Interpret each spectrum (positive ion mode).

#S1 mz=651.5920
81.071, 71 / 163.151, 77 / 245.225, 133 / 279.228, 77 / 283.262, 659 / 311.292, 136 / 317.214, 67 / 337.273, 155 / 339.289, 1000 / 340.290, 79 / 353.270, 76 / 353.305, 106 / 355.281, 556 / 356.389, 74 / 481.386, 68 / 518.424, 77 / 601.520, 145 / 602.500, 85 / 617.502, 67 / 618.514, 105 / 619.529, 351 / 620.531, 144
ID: Ion formula probably C41H79O5+. A better scan would help confirm this. Observed at 487 s.

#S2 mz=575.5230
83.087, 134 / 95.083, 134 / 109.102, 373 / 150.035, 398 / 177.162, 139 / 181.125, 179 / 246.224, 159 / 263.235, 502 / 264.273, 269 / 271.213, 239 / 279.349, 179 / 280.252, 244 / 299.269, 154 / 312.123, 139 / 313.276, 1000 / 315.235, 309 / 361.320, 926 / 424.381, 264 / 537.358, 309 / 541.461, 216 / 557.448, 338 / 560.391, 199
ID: By mass alone: 109.102 C8H13+. No confident formula. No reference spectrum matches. Observed at 498 s.

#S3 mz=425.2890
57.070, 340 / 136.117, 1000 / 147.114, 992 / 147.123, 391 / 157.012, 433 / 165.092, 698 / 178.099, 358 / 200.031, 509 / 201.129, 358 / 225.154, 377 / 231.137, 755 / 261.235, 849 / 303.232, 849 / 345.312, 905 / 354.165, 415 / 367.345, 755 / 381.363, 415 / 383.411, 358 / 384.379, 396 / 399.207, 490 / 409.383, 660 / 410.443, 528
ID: By mass alone: 165.092 C10H13O2+, 57.070 C4H9+. No confident formula. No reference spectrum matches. Observed at 493 s.

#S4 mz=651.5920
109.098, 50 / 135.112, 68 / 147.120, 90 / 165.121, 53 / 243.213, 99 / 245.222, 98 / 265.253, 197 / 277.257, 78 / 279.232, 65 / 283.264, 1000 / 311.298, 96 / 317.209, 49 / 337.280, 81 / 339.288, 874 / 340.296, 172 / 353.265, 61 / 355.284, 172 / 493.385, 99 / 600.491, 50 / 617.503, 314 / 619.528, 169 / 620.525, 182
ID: Ion formula probably C41H79O5+. A better scan would help confirm this. Observed at 486 s.

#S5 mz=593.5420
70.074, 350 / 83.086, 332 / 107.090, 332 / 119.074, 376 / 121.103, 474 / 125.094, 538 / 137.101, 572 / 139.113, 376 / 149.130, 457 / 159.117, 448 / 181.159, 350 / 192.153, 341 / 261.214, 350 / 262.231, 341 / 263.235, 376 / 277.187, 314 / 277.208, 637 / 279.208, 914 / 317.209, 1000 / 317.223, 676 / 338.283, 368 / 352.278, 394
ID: By mass alone: 159.117 C12H15+, 83.086 C6H11+. No confident formula. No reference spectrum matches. Observed at 494 s.

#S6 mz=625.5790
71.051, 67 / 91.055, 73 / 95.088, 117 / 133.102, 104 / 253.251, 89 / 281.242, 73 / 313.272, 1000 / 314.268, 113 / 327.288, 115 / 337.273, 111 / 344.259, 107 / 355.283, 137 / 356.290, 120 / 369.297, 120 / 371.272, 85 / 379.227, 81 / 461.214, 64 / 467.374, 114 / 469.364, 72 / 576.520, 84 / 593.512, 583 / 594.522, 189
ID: Ion formula probably C39H77O5+. Observed at 495 s.

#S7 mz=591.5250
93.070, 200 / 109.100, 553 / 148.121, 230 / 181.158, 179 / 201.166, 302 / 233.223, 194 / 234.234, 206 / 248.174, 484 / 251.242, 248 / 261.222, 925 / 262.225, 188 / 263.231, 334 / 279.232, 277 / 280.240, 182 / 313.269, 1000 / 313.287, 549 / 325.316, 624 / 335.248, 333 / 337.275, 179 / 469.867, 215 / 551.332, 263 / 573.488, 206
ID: By mass alone: 93.070 C7H9+. No confident formula. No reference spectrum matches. Observed at 487 s.

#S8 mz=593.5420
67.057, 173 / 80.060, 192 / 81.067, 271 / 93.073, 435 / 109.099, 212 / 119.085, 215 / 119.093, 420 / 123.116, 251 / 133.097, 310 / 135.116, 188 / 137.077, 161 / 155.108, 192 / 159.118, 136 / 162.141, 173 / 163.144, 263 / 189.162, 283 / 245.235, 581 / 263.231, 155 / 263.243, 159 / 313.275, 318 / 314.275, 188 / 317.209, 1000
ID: By mass alone: 163.144 C7H19N2O2+, 133.097 C5H13N2O2+. No confident formula. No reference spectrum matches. Observed at 496 s.

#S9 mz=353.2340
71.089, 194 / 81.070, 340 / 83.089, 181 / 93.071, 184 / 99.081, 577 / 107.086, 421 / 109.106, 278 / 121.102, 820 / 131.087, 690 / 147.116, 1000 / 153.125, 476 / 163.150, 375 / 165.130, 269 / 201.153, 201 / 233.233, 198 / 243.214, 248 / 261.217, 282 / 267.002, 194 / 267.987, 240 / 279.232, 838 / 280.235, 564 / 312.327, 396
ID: Ion formula probably C20H33O5+. Observed at 489 s.

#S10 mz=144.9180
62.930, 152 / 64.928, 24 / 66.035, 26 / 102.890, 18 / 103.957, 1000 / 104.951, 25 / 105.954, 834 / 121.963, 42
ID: Reads as inorganic or metal-containing ion. Observed at 497 s.

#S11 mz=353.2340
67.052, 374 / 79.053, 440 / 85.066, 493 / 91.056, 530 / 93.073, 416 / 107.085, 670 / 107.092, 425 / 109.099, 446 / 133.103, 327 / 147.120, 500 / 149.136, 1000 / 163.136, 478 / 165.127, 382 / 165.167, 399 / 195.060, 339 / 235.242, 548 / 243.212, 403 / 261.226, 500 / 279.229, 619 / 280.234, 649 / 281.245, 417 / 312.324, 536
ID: No confident formula. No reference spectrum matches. Observed at 489 s.

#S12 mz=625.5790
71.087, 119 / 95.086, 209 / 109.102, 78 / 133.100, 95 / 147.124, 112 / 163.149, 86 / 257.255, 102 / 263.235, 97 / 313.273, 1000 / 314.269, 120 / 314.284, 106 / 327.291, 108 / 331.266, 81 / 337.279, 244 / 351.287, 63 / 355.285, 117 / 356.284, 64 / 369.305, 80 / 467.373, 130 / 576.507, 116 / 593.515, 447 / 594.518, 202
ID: Ion formula probably C39H77O5+. Observed at 496 s.

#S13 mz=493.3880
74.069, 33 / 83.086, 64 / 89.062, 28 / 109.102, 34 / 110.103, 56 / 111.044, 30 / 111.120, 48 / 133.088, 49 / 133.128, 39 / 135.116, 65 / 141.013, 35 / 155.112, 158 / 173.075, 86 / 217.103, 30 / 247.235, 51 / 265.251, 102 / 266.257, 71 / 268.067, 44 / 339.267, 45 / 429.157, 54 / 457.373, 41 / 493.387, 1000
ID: By mass alone: 109.102 C8H13+, 83.086 C6H11+. No confident formula. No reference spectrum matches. Observed at 497 s.

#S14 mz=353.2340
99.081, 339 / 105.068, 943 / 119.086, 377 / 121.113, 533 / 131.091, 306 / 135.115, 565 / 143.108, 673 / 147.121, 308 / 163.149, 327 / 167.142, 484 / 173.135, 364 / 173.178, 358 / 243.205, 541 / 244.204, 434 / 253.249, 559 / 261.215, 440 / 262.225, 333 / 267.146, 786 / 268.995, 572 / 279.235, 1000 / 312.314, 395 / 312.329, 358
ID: By mass alone: 163.149 C12H19+, 119.086 C9H11+, 99.081 C6H11O+. No confident formula. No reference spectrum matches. Observed at 488 s.

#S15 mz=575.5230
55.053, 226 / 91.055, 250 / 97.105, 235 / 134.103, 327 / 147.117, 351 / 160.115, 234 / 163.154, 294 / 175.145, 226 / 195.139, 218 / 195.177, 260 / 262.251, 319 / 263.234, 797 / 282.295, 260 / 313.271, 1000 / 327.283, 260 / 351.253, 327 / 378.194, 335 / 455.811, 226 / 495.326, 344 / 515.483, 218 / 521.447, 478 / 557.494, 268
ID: By mass alone: 147.117 C11H15+, 91.055 C7H7+. Commonly read as 91.055 (benzyl or tropylium), though other structures fit. No confident formula. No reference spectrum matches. Observed at 498 s.

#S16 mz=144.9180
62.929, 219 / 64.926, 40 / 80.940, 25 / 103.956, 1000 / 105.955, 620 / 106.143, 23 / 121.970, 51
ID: Reads as inorganic or metal-containing ion. Observed at 498 s.

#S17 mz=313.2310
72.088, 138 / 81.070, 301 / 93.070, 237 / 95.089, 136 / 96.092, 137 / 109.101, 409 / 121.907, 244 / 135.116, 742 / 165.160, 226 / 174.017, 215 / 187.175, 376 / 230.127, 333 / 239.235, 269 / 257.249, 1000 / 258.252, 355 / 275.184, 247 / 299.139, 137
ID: By mass alone: 135.116 C10H15+, 109.101 C8H13+, 93.070 C7H9+, 81.070 C6H9+. No confident formula. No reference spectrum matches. Observed at 491 s.

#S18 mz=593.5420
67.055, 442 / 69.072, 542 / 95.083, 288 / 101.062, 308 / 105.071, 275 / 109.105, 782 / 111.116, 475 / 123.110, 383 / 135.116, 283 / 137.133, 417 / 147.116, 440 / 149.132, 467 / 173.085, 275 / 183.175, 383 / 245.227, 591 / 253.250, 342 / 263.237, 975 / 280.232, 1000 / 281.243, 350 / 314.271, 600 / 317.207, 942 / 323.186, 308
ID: By mass alone: 137.133 C10H17+, 105.071 C8H9+. No confident formula. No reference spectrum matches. Observed at 495 s.

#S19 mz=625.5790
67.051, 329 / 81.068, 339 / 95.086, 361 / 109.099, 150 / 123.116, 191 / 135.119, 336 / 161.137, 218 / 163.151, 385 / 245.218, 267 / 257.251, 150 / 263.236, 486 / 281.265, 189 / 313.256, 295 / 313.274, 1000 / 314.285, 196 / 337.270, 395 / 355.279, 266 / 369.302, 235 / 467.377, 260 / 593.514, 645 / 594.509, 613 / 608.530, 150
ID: Ion formula probably C39H77O5+. Observed at 496 s.

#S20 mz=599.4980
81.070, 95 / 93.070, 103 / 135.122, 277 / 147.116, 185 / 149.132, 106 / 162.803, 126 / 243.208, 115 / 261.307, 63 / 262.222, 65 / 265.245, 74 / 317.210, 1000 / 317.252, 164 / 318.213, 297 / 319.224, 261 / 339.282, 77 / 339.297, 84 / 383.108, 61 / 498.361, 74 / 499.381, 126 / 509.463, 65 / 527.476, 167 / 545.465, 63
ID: By mass alone: 149.132 C11H17+, 93.070 C7H9+, 81.070 C6H9+. No confident formula. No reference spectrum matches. Observed at 498 s.

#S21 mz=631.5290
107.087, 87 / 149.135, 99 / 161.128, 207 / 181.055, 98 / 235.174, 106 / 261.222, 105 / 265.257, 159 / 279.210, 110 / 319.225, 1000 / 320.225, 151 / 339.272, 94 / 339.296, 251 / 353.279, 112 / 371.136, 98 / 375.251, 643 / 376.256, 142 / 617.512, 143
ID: Ion formula probably C40H71O5+. A better scan would help confirm this. Observed at 485 s.

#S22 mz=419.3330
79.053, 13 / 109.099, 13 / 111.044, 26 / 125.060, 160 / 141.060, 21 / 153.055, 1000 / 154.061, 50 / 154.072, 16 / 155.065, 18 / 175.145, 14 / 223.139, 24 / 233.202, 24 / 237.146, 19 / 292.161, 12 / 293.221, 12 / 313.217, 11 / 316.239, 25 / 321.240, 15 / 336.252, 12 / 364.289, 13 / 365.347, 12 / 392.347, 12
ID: By mass alone: 153.055 C8H9O3+, 125.060 C7H9O2+. No confident formula. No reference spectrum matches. Observed at 485 s.

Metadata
Organism or sample type: Lecanicillium psalliotae
Mass spectrometer: Xevo TQ MS
Study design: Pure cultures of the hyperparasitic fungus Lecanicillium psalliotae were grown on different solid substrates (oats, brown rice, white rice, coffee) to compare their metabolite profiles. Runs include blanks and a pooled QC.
Sample metadata: strain: H35; medium: white rice
Data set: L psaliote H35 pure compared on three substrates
